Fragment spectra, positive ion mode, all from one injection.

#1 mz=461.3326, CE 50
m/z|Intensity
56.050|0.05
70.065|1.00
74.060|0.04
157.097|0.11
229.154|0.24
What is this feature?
Best ion formula, uncertain: C22H45N4O6+. Another ion of the same compound would help confirm this. The spectrum may be mixed. Observed at 3.7 min.
Peak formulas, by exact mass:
229.154 = C11H21N2O3+
157.097 = C7H13N2O2+
74.060 = C3H8NO+
70.065 = C4H8N+
56.050 = C3H6N+

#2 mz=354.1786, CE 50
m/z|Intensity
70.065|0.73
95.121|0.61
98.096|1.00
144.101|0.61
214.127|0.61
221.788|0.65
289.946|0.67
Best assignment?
Composition C15H29KN3O4+; not identified further. Another ion of the same compound would help confirm this. Some main peaks are unassigned, so the spectrum may be mixed. Observed at 3.7 min.

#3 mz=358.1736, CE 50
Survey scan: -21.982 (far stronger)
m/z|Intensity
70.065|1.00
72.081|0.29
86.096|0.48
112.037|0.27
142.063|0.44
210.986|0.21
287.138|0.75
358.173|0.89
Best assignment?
[M+Na]+ of C17H25N3O4; a weak lead is Ala-Val-Phe, CC(N)C(=O)NC(C(=O)NC(Cc1ccccc1)C(=O)O)C(C)C or something close to it. Another ion of the same compound would help confirm this. Observed at 3.7 min.
Peak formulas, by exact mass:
358.173 = C17H25N3NaO4+ (precursor)
287.138 = C16H19N2O3+ (loss of CH6NNaO)
142.063 = C8H9NNa+
112.037 = C3H7NNaO2+
86.096 = C5H12N+
72.081 = C4H10N+
70.065 = C4H8N+

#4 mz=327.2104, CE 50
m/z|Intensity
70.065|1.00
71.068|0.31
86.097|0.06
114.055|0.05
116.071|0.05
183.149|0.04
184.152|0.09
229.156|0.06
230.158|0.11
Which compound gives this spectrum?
Likely formula C16H27N3O4 ([M+H]+, ion C16H28N3O4+). What was isolated is the M+1 isotope of that ion. Observed at 3.7 min.

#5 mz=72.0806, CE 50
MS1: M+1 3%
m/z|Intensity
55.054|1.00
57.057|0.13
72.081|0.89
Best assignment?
Composition C4H10N+; not identified further. Observed at 3.7 min.
Peak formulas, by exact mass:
72.081 = C4H10N+ (precursor)
55.054 = C4H7+ (loss of NH3)

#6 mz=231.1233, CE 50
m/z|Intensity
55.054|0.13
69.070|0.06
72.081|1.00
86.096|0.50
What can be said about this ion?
Low-mass fragments fit 86.096 C5H12N+, 72.081 C4H10N+, 69.070 C5H9+, 55.054 C4H7+. Possible markers: 86.096 (leucine or isoleucine immonium). Formula candidates: C12H15N4O+ (93% of fragment height). The spectrum may be mixed. Observed at 3.7 min.

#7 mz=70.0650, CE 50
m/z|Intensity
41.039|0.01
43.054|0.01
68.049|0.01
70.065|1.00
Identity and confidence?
Composition C4H8N+; not identified further. Observed at 3.7 min.
Peak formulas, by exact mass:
70.065 = C4H8N+ (precursor)
43.054 = C3H7+ (loss of HCN)
41.039 = C3H5+ (loss of CH3N)

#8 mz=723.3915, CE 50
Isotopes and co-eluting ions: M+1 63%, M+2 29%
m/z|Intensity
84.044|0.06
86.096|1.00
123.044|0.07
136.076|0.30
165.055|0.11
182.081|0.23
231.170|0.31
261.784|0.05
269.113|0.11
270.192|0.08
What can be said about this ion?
Low-mass fragments fit 136.076 C8H10NO+, 123.044 C7H7O2+, 86.096 C5H12N+, 84.044 C4H6NO+. Possible markers: 136.076 (tyrosine immonium), 86.096 (leucine or isoleucine immonium). Observed at 3.7 min.

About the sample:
Species: Escherichia coli
Acquired on: Thermo Orbitrap Exploris 240
Strain: clinical isolate
Treatment: untreated growth control
Material: culture supernatant
Time: 0 h
Dataset: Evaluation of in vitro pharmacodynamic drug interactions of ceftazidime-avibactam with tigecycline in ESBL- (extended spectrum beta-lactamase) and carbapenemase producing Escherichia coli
